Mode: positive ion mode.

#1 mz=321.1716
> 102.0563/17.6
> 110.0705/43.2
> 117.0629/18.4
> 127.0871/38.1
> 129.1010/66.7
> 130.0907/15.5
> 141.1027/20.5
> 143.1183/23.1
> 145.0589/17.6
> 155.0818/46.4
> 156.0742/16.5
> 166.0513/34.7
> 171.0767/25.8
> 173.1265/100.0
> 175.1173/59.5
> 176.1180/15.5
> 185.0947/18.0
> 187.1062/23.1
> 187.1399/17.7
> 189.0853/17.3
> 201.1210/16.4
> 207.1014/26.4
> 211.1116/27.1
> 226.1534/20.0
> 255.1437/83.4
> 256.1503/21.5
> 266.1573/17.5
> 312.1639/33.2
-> Fragments with one fitting formula: 143.1183 C7H15N2O+, 141.1027 C7H13N2O+, 127.0871 C6H11N2O+, 110.0705 C5H8N3+. It comes off at 76 s.

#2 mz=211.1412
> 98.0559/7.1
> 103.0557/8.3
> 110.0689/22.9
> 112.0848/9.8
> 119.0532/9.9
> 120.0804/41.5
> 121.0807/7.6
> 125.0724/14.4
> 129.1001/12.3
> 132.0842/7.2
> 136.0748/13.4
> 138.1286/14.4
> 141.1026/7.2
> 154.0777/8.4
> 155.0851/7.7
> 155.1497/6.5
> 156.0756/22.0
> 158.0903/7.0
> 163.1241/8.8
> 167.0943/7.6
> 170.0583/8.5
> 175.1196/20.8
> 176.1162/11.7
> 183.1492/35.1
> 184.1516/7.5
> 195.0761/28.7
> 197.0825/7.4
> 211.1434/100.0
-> Precursor loses 2 H2O to 175.1196. Fragments with one fitting formula: 141.1026 C7H13N2O+. It comes off at 126 s.

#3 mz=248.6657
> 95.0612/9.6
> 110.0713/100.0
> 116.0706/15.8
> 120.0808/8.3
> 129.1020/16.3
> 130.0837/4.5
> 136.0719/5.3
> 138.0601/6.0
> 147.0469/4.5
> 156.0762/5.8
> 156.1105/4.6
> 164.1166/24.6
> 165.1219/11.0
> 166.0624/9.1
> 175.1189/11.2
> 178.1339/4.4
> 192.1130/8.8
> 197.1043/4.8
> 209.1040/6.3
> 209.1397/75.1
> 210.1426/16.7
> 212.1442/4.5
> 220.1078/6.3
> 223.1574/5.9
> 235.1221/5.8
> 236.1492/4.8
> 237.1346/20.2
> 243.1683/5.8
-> No confident match or formula. It comes off at 136 s.

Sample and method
Species: Cutibacterium acnes
Acquired on: maXis
Study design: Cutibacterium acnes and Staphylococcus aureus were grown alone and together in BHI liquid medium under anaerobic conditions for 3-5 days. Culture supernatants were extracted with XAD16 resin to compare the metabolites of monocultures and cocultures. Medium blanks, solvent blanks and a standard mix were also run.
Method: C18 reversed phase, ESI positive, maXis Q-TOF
Setting: anaerobic culture
Material: culture supernatant XAD16 extract
Strain: KPA171202
Medium: BHI liquid medium
Treatment: monoculture
Dataset: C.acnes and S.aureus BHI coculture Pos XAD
